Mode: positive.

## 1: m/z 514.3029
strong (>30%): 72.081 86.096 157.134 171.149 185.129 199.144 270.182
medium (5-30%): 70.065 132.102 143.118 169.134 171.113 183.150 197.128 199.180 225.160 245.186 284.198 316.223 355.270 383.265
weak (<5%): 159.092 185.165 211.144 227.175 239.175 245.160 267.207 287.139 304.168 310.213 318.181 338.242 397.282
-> Tentative composition C27H40N5O5+. Estimated probability 0.63. Observed at 5.0 min.
Fragment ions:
383.265: C19H35N4O4+ loss of C8H5NO
355.270: C18H35N4O3+ loss of C9H5NO2
316.223: C15H30N3O4+ loss of C12H10N2O
284.198: C14H26N3O3+
270.182: C13H24N3O3+
245.186: C12H25N2O3+
239.175: C13H23N2O2+
225.160: C12H21N2O2+
199.180: C11H23N2O+
199.144: C10H19N2O2+
197.128: C10H17N2O2+
185.129: C9H17N2O2+
183.150: C10H19N2O+
171.149: C9H19N2O+
171.113: C8H15N2O2+
169.134: C9H17N2O+
159.092: C10H11N2+
157.134: C8H17N2O+
143.118: C7H15N2O+
132.102: C6H14NO2+
86.096: C5H12N+
72.081: C4H10N+
70.065: C4H8N+

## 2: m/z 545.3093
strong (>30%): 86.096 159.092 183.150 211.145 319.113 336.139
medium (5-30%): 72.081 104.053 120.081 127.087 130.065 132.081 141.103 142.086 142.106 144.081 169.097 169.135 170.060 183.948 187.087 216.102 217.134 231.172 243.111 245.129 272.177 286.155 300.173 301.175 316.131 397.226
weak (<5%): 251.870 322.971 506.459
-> Low-mass fragments fit 169.097 C8H13N2O2+, 159.092 C10H11N2+, 144.081 C10H10N+, 142.086 C7H12NO2+, 141.103 C7H13N2O+, 132.081 C9H10N+, 130.065 C9H8N+, 127.087 C6H11N2O+, 120.081 C8H10N+, 86.096 C5H12N+, 72.081 C4H10N+. Commonly read as 159.092 (tryptophan immonium), 130.065 (indole methylene), 86.096 (leucine or isoleucine immonium), though other structures fit. Observed at 5.1 min.

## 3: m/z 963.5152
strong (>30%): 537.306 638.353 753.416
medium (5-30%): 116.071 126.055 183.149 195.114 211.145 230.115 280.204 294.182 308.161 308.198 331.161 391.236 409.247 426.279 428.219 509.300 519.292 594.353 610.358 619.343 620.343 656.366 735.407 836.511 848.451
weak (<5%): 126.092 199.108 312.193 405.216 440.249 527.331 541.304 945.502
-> Low-mass fragments fit 126.055 C6H8NO2+, 116.071 C5H10NO2+. Observed at 5.1 min.

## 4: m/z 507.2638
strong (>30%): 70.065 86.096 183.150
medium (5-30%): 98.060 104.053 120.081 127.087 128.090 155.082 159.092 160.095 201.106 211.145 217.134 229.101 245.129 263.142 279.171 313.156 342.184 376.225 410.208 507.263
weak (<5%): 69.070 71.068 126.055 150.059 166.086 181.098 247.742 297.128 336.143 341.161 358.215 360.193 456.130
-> C25H39N4O5S+; most likely C25H38N4O5S as [M+H]+. No structure assigned. Estimated probability 0.71. Observed at 5.2 min.
Fragment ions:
507.263: C25H39N4O5S+ precursor
410.208: C23H28N3O4+ loss of C2H11NOS
360.193: C19H26N3O4+ loss of C6H13NOS
279.171: C15H23N2O3+
245.129: C14H17N2O2+
217.134: C13H17N2O+
211.145: C11H19N2O2+
201.106: C9H17N2OS+
183.150: C10H19N2O+
181.098: C9H13N2O2+
159.092: C10H11N2+
155.082: C7H11N2O2+
127.087: C6H11N2O+
120.081: C8H10N+
104.053: C4H10NS+
98.060: C5H8NO+
86.096: C5H12N+
70.065: C4H8N+
Ranked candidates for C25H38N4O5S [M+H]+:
CCC(C)C(NC(=O)C1CCCN1C(=O)C(N)CCSC)C(=O)NC(Cc1ccccc1)C(=O)O (in silico): 15%
none of these: 85%

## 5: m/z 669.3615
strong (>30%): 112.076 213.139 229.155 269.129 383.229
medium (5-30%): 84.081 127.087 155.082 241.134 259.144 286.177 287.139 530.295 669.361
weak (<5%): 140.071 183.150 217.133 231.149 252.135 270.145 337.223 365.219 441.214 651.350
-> Tentative composition C32H50N6NaO8+. Another ion of the same compound would help confirm this. Estimated probability 0.52. Observed at 5.2 min.
Fragment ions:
669.361: C32H50N6NaO8+ precursor
259.144: C15H19N2O2+
241.134: C15H17N2O+
231.149: C14H19N2O+
229.155: C11H21N2O3+
213.139: C14H17N2+
183.150: C10H19N2O+
155.082: C7H11N2O2+
127.087: C6H11N2O+
112.076: C6H10NO+
84.081: C5H10N+

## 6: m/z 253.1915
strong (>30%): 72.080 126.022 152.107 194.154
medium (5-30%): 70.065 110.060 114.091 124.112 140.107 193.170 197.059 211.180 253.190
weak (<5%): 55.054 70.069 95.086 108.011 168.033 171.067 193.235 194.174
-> C14H25N2O2+; most likely C14H24N2O2 as [M+H]+. No structure assigned. Estimated probability 0.74. Observed at 5.2 min.
Fragment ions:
253.190: C14H25N2O2+ precursor
211.180: C12H23N2O+ loss of C2H2O
194.154: C12H20NO+ loss of C2H5NO
193.170: C12H21N2+ loss of C2H4O2
152.107: C9H14NO+ loss of C5H11NO
140.107: C8H14NO+ loss of C6H11NO
124.112: C8H14N+ loss of C6H11NO2
114.091: C6H12NO+ loss of C8H13NO
110.060: C6H8NO+ loss of C8H17NO
72.080: C4H10N+ loss of C10H15NO2
70.065: C4H8N+ loss of C10H17NO2

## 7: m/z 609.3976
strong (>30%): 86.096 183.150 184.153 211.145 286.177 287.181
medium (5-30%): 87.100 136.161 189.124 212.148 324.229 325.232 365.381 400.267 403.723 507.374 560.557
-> Tentative composition C30H53N6O7+. Estimated probability 0.64. Observed at 5.2 min.
Fragment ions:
400.267: C19H36N4O5+•
324.229: C17H30N3O3+
211.145: C11H19N2O2+
183.150: C10H19N2O+
86.096: C5H12N+
Ranked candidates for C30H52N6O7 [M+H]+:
CCC(C)C(NC(=O)C(CC(C)C)NC(=O)C1CCCN1)C(=O)N1CCCC1C(=O)NCC(=O)NC(CC(C)C)C(=O)O (in silico): 10%
CCC(C)C(NC(=O)C1CCCN1)C(=O)NC(CC(C)C)C(=O)N1CCCC1C(=O)NC(C)C(=O)NC(C(=O)O)C(C)C (in silico): 3%
none of these: 87%

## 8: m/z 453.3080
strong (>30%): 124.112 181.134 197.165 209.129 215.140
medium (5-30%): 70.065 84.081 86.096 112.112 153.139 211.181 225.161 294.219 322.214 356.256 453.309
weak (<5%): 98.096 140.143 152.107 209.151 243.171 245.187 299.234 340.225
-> C23H41N4O5+; most likely C23H40N4O5 as [M+H]+. No structure assigned. Likely class: Carboxylic acids and derivatives. Estimated probability 0.86. Observed at 5.2 min.
Fragment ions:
453.309: C23H41N4O5+ precursor
225.161: C12H21N2O2+
215.140: C10H19N2O3+
211.181: C12H23N2O+
209.129: C11H17N2O2+
197.165: C11H21N2O+
181.134: C10H17N2O+
153.139: C9H17N2+
124.112: C8H14N+
112.112: C7H14N+
86.096: C5H12N+
84.081: C5H10N+
70.065: C4H8N+

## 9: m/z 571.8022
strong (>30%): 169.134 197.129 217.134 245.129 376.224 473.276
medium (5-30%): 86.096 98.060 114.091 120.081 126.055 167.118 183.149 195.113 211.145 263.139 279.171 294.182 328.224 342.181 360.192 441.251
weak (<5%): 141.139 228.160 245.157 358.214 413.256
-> Low-mass fragments fit 169.134 C9H17N2O+, 167.118 C9H15N2O+, 126.055 C6H8NO2+, 120.081 C8H10N+, 114.091 C6H12NO+, 98.060 C5H8NO+, 86.096 C5H12N+. Commonly read as 120.081 (phenylalanine immonium), though other structures fit. Observed at 5.2 min.

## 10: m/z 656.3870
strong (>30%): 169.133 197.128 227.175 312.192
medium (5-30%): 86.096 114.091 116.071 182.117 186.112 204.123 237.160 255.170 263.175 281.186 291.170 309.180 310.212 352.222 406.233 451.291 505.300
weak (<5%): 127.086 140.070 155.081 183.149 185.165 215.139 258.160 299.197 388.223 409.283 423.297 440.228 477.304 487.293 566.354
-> Low-mass fragments fit 169.133 C9H17N2O+, 116.071 C5H10NO2+, 114.091 C6H12NO+, 86.096 C5H12N+. Observed at 5.3 min.

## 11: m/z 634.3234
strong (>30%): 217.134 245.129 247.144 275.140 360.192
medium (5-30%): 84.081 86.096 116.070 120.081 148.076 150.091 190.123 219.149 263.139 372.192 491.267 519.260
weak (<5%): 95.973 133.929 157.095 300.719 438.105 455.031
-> Tentative composition C32H45N5NaO7+. Another ion of the same compound would help confirm this. Estimated probability 0.82. Observed at 5.3 min.
Fragment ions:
360.192: C19H26N3O4+
263.139: C14H19N2O3+
247.144: C14H19N2O2+
245.129: C14H17N2O2+
219.149: C13H19N2O+
217.134: C13H17N2O+
190.123: C12H16NO+
150.091: C9H12NO+
148.076: C9H10NO+
120.081: C8H10N+
116.070: C5H10NO2+
86.096: C5H12N+
84.081: C5H10N+

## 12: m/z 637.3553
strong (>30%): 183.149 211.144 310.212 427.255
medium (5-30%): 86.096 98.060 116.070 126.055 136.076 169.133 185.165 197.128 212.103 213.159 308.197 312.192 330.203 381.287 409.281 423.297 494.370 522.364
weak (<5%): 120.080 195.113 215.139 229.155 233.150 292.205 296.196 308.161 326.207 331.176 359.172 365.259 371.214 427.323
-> C30H49N6O9+; most likely C30H48N6O9 as [M+H]+. No structure assigned. Likely class: Polypeptides. Estimated probability 0.89. Observed at 5.3 min.
Fragment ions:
522.364: C27H48N5O5+ loss of C3HNO4
427.255: C20H35N4O6+
381.287: C20H37N4O3+
330.203: C15H28N3O5+
312.192: C15H26N3O4+
310.212: C16H28N3O3+
308.197: C16H26N3O3+
229.155: C11H21N2O3+
213.159: C11H21N2O2+
212.103: C9H14N3O3+
211.144: C11H19N2O2+
197.128: C10H17N2O2+
185.165: C10H21N2O+
183.149: C10H19N2O+
169.133: C9H17N2O+
136.076: C8H10NO+
126.055: C6H8NO2+
120.080: C8H10N+
116.070: C5H10NO2+
98.060: C5H8NO+
86.096: C5H12N+
Ranked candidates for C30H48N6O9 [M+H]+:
CCC(C)C(NC(=O)C1CCCN1C(=O)C1CCCN1C(=O)C(NC(=O)C1CCC(=O)N1)C(C)C)C(=O)NC(C(=O)O)C(C)O (in silico): 7%
CC(C)CC(NC(=O)C1CCCN1C(=O)C1CCCN1C(=O)C(NC(=O)C1CCC(=O)N1)C(C)C)C(=O)NC(C(=O)O)C(C)O (in silico): 7%
none of these: 86%

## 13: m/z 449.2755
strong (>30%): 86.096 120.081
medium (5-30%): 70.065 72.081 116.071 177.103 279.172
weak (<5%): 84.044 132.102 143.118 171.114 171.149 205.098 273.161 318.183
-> C23H37N4O5+; most likely C23H36N4O5 as [M+H]+. No structure assigned. Estimated probability 0.73. Observed at 5.3 min.
Fragment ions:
279.172: C15H23N2O3+ loss of C8H14N2O2
273.161: C16H21N2O2+ loss of C7H16N2O3
177.103: C10H13N2O+
171.114: C8H15N2O2+
132.102: C6H14NO2+
120.081: C8H10N+
116.071: C5H10NO2+
86.096: C5H12N+
72.081: C4H10N+
70.065: C4H8N+

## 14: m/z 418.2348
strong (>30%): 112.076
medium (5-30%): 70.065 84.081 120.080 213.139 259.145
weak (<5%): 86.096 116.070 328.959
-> C22H32N3O5+; most likely C22H31N3O5 as [M+H]+. No structure assigned. Likely class: Carboxylic acids and derivatives. Estimated probability 0.82. Observed at 5.3 min.
Fragment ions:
259.145: C15H19N2O2+ loss of C7H13NO3
213.139: C14H17N2+
120.080: C8H10N+
112.076: C6H10NO+
84.081: C5H10N+
70.065: C4H8N+

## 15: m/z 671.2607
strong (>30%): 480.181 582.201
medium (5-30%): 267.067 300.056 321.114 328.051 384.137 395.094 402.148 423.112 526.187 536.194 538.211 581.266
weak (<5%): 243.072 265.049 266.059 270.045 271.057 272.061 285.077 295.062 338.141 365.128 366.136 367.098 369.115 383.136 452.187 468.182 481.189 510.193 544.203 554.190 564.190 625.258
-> Formula candidates: C37H39N2O10+ (score 0.46, explains 94%). Observed at 5.3 min.

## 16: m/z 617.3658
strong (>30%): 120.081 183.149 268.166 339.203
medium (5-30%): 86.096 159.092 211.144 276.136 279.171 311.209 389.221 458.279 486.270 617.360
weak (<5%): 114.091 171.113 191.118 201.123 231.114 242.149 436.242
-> C31H49N6O7+; most likely C31H48N6O7 as [M+H]+. No structure assigned. Likely class: Polypeptides. A better scan would help confirm this. Estimated probability 0.82. Observed at 5.4 min.
Fragment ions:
617.360: C31H49N6O7+ precursor
486.270: C25H36N5O5+ loss of C6H13NO2
458.279: C29H36N3O2+ loss of C2H13N3O5
339.203: C16H27N4O4+
279.171: C15H23N2O3+
268.166: C13H22N3O3+
242.149: C11H20N3O3+
231.114: C13H15N2O2+
211.144: C11H19N2O2+
201.123: C9H17N2O3+
183.149: C10H19N2O+
171.113: C8H15N2O2+
159.092: C10H11N2+
120.081: C8H10N+
114.091: C6H12NO+
86.096: C5H12N+

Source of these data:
Source: Burkholderia
Acquired on: Orbitrap ID-X
Preparation in this study: Culture extracts made by butanol extraction, XAD resin adsorption or methanol pellet extraction; non-targeted LC-MS/MS on an Orbitrap ID-X.
Method: Orbitrap ID-X LC-MS/MS
Extract: butanol
Medium: M20
Study: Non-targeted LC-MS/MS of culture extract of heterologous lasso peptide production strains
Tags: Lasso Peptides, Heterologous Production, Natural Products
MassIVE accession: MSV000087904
